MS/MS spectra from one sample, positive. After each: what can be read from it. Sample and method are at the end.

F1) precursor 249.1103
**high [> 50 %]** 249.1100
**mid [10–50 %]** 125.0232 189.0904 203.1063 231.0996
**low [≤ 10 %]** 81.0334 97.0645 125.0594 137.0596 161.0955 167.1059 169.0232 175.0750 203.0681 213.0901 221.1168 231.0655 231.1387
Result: Best ion formula, uncertain: C12H18NaO4+. Another ion of the same compound would help confirm this. Estimated probability 0.63. tR 592 s.
Peak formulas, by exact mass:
- 249.1100: C12H18NaO4+ precursor
- 231.0996: C12H16NaO3+ loss of H2O
- 203.0681: C10H12NaO3+ loss of C2H6O
- 189.0904: C12H13O2+ loss of H5NaO2
- 175.0750: C11H11O2+ loss of CH7NaO2
- 167.1059: C10H15O2+ loss of C2H3NaO2
- 161.0955: C11H13O+ loss of CH5NaO3
- 137.0596: C8H9O2+
- 125.0594: C7H9O2+
- 125.0232: C6H5O3+
- 97.0645: C6H9O+
- 81.0334: C5H5O+

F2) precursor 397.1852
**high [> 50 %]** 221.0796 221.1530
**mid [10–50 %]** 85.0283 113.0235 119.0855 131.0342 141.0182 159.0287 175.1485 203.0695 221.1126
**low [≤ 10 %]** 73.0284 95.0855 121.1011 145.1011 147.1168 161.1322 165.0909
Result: Likely formula C20H28O8 ([M+H]+, ion C20H29O8+). Estimated probability 0.81. tR 597 s.
Peak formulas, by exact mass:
- 221.1530: C14H21O2+
- 203.0695: C12H11O3+
- 175.1485: C13H19+
- 165.0909: C10H13O2+
- 161.1322: C12H17+
- 159.0287: C6H7O5+
- 147.1168: C11H15+
- 145.1011: C11H13+
- 141.0182: C6H5O4+
- 131.0342: C5H7O4+
- 121.1011: C9H13+
- 119.0855: C9H11+
- 113.0235: C5H5O3+
- 95.0855: C7H11+
- 85.0283: C4H5O2+
- 73.0284: C3H5O2+

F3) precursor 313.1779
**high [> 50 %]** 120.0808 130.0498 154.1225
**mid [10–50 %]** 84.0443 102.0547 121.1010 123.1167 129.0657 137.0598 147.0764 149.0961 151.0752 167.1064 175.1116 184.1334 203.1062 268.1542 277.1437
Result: By mass alone: 154.1225 C9H16NO+, 149.0961 C10H13O+, 137.0598 C8H9O2+, 123.1167 C9H15+, 121.1010 C9H13+, 120.0808 C8H10N+, 102.0547 C4H8NO2+, 84.0443 C4H6NO+. Often a marker: 120.0808 (phenylalanine immonium), 84.0443 (glutamate or glutamine fragment); isomers are possible. tR 599 s.

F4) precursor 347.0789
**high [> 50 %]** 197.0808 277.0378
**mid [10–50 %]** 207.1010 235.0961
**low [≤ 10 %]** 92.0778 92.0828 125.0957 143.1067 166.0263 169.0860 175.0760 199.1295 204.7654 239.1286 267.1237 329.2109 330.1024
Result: Ranked ion formulas (unconfirmed): C17H16ClN2O4+ (67% of fragment height); C14H19O8S+ (63% of fragment height). By mass alone: 169.0860 C9H13O3+, 143.1067 C8H15O2+, 125.0957 C8H13O+. tR 601 s.

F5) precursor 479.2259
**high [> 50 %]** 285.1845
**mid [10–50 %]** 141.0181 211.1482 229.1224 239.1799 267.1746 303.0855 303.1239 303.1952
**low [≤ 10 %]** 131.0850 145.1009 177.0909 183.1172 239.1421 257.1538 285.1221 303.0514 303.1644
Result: Best ion formula, uncertain: C25H35O9+. Another ion of the same compound would help confirm this. Estimated probability 0.54. tR 601 s.
Peak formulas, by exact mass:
- 303.1952: C19H27O3+
- 303.0855: C16H15O6+
- 285.1845: C19H25O2+
- 267.1746: C19H23O+
- 257.1538: C17H21O2+
- 239.1799: C18H23+
- 239.1421: C17H19O+
- 229.1224: C15H17O2+
- 211.1482: C16H19+
- 183.1172: C14H15+
- 177.0909: C11H13O2+
- 145.1009: C11H13+
- 141.0181: C6H5O4+
- 131.0850: C10H11+

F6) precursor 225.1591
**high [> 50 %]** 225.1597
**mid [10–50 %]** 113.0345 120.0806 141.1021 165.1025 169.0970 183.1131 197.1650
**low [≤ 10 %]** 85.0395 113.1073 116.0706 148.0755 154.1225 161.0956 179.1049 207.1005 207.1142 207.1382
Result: Best ion formula, uncertain: C12H21N2O2+. The call may need more than this one scan. Estimated probability 0.64. tR 601 s.
Peak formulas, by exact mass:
- 225.1597: C12H21N2O2+ precursor
- 197.1650: C11H21N2O+ loss of CO
- 183.1131: C9H15N2O2+ loss of C3H6
- 169.0970: C8H13N2O2+ loss of C4H8
- 165.1025: C9H13N2O+ loss of C3H8O
- 161.0956: C11H13O+ loss of CH8N2O
- 154.1225: C9H16NO+ loss of C3H5NO
- 148.0755: C9H10NO+ loss of C3H11NO
- 141.1021: C7H13N2O+ loss of C5H8O
- 120.0806: C8H10N+
- 116.0706: C5H10NO2+
- 113.1073: C6H13N2+
- 113.0345: C4H5N2O2+
- 85.0395: C3H5N2O+

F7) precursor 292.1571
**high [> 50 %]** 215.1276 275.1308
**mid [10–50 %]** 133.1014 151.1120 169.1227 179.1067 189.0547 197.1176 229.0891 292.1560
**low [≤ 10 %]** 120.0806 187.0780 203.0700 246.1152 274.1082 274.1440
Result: Mass differences fit NH3 to 275.1308. By mass alone: 169.1227 C10H17O2+, 133.1014 C10H13+, 120.0806 C8H10N+. tR 603 s.

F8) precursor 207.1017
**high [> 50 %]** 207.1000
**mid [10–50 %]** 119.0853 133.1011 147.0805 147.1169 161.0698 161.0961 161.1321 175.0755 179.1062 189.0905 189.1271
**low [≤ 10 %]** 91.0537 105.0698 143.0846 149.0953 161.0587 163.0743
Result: Ranked ion formulas (unconfirmed): C12H15O3+ (58% of fragment height). Assuming C12H15O3+: main product ions: 189.0905 C12H13O2+, 179.1062 C11H15O2+, 175.0755 C11H11O2+, 161.0961 C11H13O+, 161.0587 C10H9O2+, 149.0953 C10H13O+, 147.0805 C10H11O+, 143.0846 C11H11+, 133.1011 C10H13+, 119.0853 C9H11+, 105.0698 C8H9+, 91.0537 C7H7+. Mass differences fit H2O to 189.0905, CO to 179.1062, CH2O2 to 161.0961, C2H4O2 to 147.0805. tR 603 s.

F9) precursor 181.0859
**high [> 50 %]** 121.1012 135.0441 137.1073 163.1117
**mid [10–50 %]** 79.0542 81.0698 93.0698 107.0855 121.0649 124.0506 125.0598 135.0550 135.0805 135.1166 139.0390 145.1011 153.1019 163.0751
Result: Likely formula C10H12O3 ([M+H]+, ion C10H13O3+). Estimated probability 0.82. tR 604 s.
Peak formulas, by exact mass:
- 163.0751: C10H11O2+ loss of H2O
- 139.0390: C7H7O3+ loss of C3H6
- 135.0805: C9H11O+ loss of CH2O2
- 135.0441: C8H7O2+ loss of C2H6O
- 125.0598: C7H9O2+ loss of C3H4O
- 121.0649: C8H9O+ loss of C2H4O2
- 107.0855: C8H11+ loss of C2H2O3
- 93.0698: C7H9+ loss of C3H4O3
- 81.0698: C6H9+
- 79.0542: C6H7+

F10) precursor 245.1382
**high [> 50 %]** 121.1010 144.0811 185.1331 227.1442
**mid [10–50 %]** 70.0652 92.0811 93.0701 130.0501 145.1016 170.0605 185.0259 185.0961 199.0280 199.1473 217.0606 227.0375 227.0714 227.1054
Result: By mass alone: 144.0811 C10H10N+, 121.1010 C9H13+, 93.0701 C7H9+, 70.0652 C4H8N+. Often a marker: 70.0652 (proline immonium); isomers are possible. tR 605 s.

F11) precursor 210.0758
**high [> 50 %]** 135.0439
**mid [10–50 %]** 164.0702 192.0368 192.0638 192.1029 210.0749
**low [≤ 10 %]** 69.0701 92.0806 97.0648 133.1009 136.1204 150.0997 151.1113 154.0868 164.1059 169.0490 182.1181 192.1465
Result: Likely formula C10H11NO4 ([M+H]+, ion C10H12NO4+). A better scan would help confirm this. Estimated probability 0.91. tR 606 s.
Peak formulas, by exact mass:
- 210.0749: C10H12NO4+ precursor
- 169.0490: C8H9O4+ loss of C2H3N
- 164.0702: C9H10NO2+ loss of CH2O2
- 154.0868: C8H12NO2+ loss of C2O2
- 135.0439: C8H7O2+ loss of C2H5NO2
- 97.0648: C6H9O+
- 69.0701: C5H9+
Chance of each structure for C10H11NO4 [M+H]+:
- (4-Hydroxyanilino)-oxobutanoic acid, O=C(O)CCC(=O)Nc1ccc(O)cc1: 0.14
- 4-(2-amino-5-hydroxyphenyl)-4-oxobutanoic acid, Nc1ccc(O)cc1C(=O)CCC(=O)O: 0.05
- 4-(2-hydroxyanilino)-4-oxobutanoic acid, O=C(O)CCC(=O)Nc1ccccc1O: 0.03
- 4-(5-amino-2-hydroxyphenyl)-4-oxobutanoic acid, Nc1ccc(O)c(C(=O)CCC(=O)O)c1: 0.03
- not listed: 0.75

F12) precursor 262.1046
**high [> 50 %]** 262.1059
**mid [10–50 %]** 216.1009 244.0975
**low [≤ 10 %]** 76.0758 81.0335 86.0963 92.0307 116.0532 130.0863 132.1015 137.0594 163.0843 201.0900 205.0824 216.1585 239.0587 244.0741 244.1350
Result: Composition C12H17NNaO4+; not identified further. Another ion of the same compound would help confirm this. tR 606 s.

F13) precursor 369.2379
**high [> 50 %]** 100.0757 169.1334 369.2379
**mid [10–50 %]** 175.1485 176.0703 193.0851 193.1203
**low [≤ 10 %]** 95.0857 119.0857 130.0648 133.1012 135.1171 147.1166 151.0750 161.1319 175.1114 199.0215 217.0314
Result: Best ion formula, uncertain: C19H33N2O5+. A better scan would help confirm this. Estimated probability 0.85. tR 607 s.
Peak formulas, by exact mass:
- 369.2379: C19H33N2O5+ precursor
- 193.0851: C11H13O3+
- 176.0703: C10H10NO2+
- 175.1485: C13H19+
- 175.1114: C12H15O+
- 169.1334: C9H17N2O+
- 161.1319: C12H17+
- 151.0750: C9H11O2+
- 147.1166: C11H15+
- 135.1171: C10H15+
- 133.1012: C10H13+
- 130.0648: C9H8N+
- 119.0857: C9H11+
- 100.0757: C5H10NO+
- 95.0857: C7H11+

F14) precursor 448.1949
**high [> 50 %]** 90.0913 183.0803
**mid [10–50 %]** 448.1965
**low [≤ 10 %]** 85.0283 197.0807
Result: Best ion formula, uncertain: C23H30NO8+. Estimated probability 0.52. tR 608 s.
Peak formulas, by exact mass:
- 448.1965: C23H30NO8+ precursor
- 197.0807: C10H13O4+
- 183.0803: C13H11O+
- 90.0913: C4H12NO+
- 85.0283: C4H5O2+

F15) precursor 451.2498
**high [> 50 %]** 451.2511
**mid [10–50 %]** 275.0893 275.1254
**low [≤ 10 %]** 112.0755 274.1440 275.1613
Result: Best ion formula, uncertain: C19H40NaO10+. Another ion of the same compound would help confirm this. tR 609 s.

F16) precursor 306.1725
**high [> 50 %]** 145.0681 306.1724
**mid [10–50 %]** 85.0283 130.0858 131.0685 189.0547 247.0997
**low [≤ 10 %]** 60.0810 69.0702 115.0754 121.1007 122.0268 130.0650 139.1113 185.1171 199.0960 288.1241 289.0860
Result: Likely formula C14H27NO4S ([M+H]+, ion C14H28NO4S+). Estimated probability 0.75. tR 611 s.
Peak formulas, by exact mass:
- 306.1724: C14H28NO4S+ precursor
- 247.0997: C11H19O4S+ loss of C3H9N
- 199.0960: C10H15O4+
- 185.1171: C10H17O3+
- 145.0681: C7H13OS+
- 139.1113: C9H15O+
- 130.0858: C6H12NO2+
- 130.0650: C9H8N+
- 122.0268: C3H8NO2S+
- 121.1007: C9H13+
- 115.0754: C6H11O2+
- 85.0283: C4H5O2+
- 69.0702: C5H9+
- 60.0810: C3H10N+
Chance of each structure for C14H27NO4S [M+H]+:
- CSCCCCCC(=O)OC(CC(=O)[O-])C[N+](C)(C)C (in silico): 0.21
- not listed: 0.79

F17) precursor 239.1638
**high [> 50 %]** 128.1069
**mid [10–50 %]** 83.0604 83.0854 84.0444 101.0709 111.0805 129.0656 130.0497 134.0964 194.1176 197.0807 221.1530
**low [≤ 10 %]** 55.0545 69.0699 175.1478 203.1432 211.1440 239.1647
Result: Best ion formula, uncertain: C14H23O3+. Much of the strong signal is not assigned to this ion. tR 611 s.

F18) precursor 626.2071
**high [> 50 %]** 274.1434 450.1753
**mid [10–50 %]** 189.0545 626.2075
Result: Likely formula C28H35NO15 ([M+H]+, ion C28H36NO15+). Estimated probability 0.77. tR 612 s.
Peak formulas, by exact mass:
- 626.2075: C28H36NO15+ precursor
- 450.1753: C22H28NO9+
- 274.1434: C16H20NO3+
- 189.0545: C11H9O3+

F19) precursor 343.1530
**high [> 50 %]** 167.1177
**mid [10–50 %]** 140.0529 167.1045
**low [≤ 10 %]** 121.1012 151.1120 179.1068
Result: By mass alone: 167.1177 C9H15N2O+, 151.1120 C10H15O+. tR 614 s.

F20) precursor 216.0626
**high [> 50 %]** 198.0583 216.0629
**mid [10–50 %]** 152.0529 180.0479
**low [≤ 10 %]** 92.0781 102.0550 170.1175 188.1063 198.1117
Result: By mass alone: 102.0550 C4H8NO2+. tR 615 s.

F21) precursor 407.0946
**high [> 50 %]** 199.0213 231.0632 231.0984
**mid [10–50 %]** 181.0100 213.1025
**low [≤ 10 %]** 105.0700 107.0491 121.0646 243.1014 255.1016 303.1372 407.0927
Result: Likely formula C17H20O10 ([M+Na]+, ion C17H20NaO10+). Estimated probability 0.89. tR 615 s.
Peak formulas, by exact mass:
- 407.0927: C17H20NaO10+ precursor
- 255.1016: C16H15O3+
- 243.1014: C15H15O3+
- 231.0984: C12H16NaO3+
- 231.0632: C11H12NaO4+
- 199.0213: C6H8NaO6+
- 181.0100: C6H6NaO5+
- 121.0646: C8H9O+
- 107.0491: C7H7O+
- 105.0700: C8H9+

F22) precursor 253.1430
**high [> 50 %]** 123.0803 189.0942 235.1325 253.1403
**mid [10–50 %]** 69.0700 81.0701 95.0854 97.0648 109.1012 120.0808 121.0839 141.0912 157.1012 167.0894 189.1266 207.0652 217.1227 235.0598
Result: Mass differences fit H2O to 235.1325, 2 H2O to 217.1227, CH2O2 + H2O to 189.1266. By mass alone: 141.0912 C8H13O2+, 123.0803 C8H11O+, 120.0808 C8H10N+, 109.1012 C8H13+, 97.0648 C6H9O+, 95.0854 C7H11+, 81.0701 C6H9+, 69.0700 C5H9+. Often a marker: 120.0808 (phenylalanine immonium); isomers are possible. tR 616 s.

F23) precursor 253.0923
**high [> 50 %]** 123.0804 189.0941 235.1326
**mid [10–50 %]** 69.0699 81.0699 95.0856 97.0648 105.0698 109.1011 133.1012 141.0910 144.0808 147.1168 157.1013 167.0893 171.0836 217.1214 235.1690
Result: Unassigned. tR 617 s.

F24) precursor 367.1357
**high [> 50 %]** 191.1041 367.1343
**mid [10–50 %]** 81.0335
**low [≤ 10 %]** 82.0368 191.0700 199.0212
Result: Best ion formula, uncertain: C16H24NaO8+. Estimated probability 0.69. tR 618 s.
Peak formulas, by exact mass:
- 367.1343: C16H24NaO8+ precursor
- 199.0212: C6H8NaO6+
- 191.1041: C10H16NaO2+
- 191.0700: C11H11O3+
- 81.0335: C5H5O+

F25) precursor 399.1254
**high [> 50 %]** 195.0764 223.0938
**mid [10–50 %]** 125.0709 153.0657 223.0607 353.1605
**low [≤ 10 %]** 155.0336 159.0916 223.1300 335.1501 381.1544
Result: Best ion formula, uncertain: C16H24NaO10+. tR 619 s.

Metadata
Sample origin: Homo sapiens
Treatment: smokers
Material: urine
Method: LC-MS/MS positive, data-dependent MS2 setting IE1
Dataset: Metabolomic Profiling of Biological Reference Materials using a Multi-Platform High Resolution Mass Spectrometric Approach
